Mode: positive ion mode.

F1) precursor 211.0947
- TALL, > 25 %: 149.0587 [C9H9O2+] 211.0954 [C11H15O4+ precursor]
- MEDIUM, 5–25 %: 105.0310 150.0582 153.0911 [C9H13O2+] 175.0023 191.9794 193.1484 194.0434 195.0962
Interpretation: Tentative composition C11H15O4+. This scan alone may not settle the call. It comes off at 2.2 min.
Ranked candidates for C11H14O4 [M+H]+: 2-(2-Hydroxyethoxy)ethyl benzoate, O=C(OCCOCCO)c1ccccc1 (0.13) | other (0.87)

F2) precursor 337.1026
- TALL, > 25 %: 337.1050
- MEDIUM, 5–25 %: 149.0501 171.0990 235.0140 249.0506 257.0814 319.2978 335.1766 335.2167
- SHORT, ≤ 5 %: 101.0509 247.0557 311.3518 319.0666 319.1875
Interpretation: Unassigned. It comes off at 2.2 min.

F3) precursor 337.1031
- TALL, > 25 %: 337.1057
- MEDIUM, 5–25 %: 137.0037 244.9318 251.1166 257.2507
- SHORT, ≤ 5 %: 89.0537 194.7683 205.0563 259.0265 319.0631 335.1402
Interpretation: Tentative composition C18H18NaO5+. This ion alone may not settle the call. It comes off at 2.2 min.

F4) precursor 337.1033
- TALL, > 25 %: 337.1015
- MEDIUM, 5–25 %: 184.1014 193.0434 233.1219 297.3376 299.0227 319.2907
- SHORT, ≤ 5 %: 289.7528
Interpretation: Tentative composition C18H18NaO5+. This ion alone may not settle the call. It comes off at 2.3 min.

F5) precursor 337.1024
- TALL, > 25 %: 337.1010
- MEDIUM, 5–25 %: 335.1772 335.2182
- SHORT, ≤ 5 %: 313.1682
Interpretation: Tentative composition C18H18NaO5+. This ion alone may not settle the call. It comes off at 2.3 min.

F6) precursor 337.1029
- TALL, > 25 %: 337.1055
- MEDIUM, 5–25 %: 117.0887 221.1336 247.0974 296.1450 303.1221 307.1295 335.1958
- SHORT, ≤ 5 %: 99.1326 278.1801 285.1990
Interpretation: Tentative composition C18H18NaO5+. This ion alone may not settle the call. It comes off at 2.3 min.

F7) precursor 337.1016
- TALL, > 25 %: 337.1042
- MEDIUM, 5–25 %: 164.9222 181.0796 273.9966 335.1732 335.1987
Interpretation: Tentative composition C18H18NaO5+. This ion alone may not settle the call. It comes off at 2.3 min.

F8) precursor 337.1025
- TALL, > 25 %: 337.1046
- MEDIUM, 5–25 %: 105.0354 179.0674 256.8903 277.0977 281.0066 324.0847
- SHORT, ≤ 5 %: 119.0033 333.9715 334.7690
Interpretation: Tentative composition C18H18NaO5+. This ion alone may not settle the call. It comes off at 2.4 min.

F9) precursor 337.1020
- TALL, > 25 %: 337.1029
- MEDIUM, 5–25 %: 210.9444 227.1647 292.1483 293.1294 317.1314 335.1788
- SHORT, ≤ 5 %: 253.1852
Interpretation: Tentative composition C18H18NaO5+. This ion alone may not settle the call. It comes off at 2.4 min.

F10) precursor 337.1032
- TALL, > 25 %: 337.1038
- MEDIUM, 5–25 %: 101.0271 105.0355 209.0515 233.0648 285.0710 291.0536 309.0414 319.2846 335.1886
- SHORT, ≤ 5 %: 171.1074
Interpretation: Tentative composition C18H18NaO5+. This ion alone may not settle the call. It comes off at 2.5 min.

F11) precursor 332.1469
- TALL, > 25 %: 149.0609 [C9H9O2+] 150.0576 157.0546 161.9945 244.1726 [C16H22NO+] 272.1247
- MEDIUM, 5–25 %: 114.0634 315.1240 [C18H19O5+]
Interpretation: Tentative composition C18H22NO5+. This scan alone may not settle the call. It comes off at 2.6 min.

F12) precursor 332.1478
- TALL, > 25 %: 149.0614 [C9H9O2+] 150.0658
- MEDIUM, 5–25 %: 105.0310 106.0358 174.0213 213.1482 215.0218 215.1270 279.1899 282.0890 305.1251 311.0078 311.0675 315.1305 315.1694 330.2211
Interpretation: Likely formula C18H18O5 ([M+NH4]+, ion C18H22NO5+). This scan alone may not settle the call. It comes off at 2.6 min.
Ranked candidates for C18H18O5 [M+NH4]+: Diethylene glycol dibenzoate, O=C(OCCOCCOC(=O)c1ccccc1)c1ccccc1 (0.32) | other (0.68)

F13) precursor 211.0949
- TALL, > 25 %: 149.0616 [C9H9O2+ from *CCOC(=O)c1ccccc1] 150.0627 211.0953 [C11H15O4+ precursor]
- MEDIUM, 5–25 %: 105.0298 119.0836 135.0805 [C9H11O+] 153.0544 [C8H9O3+] 153.0913 [C9H13O2+] 175.1106 175.1475 192.1398 193.1601 195.1164
Interpretation: Likely 2-(2-Hydroxyethoxy)ethyl benzoate, O=C(OCCOCCO)c1ccccc1 (C11H14O4, [M+H]+). This scan alone may not settle the call. It comes off at 2.7 min.
Ranked candidates for C11H14O4 [M+H]+: 2-(2-Hydroxyethoxy)ethyl benzoate, O=C(OCCOCCO)c1ccccc1 (0.70) | other (0.30)

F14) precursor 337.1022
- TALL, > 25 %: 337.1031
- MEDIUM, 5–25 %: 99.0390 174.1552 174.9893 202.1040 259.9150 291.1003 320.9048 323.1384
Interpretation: Tentative composition C18H18NaO5+. This ion alone may not settle the call. It comes off at 2.8 min.

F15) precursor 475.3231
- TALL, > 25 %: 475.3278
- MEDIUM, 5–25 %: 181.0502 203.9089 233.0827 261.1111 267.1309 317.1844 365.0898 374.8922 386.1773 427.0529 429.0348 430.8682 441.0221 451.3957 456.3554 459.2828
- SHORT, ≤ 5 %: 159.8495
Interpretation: Tentative composition C24H44N4NaO4+. This ion alone may not settle the call. It comes off at 3.0 min.

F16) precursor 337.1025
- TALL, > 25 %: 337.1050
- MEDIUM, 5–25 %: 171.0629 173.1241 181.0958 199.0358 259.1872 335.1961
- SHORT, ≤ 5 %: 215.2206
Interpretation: Tentative composition C18H18NaO5+. This ion alone may not settle the call. It comes off at 3.1 min.

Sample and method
MS platform: maXis
Run details: run type: blank; method: reverse phase C18, positive ESI, Maxis Impact II
Study: Lululemon clothes study
Keywords: clothes, beauty
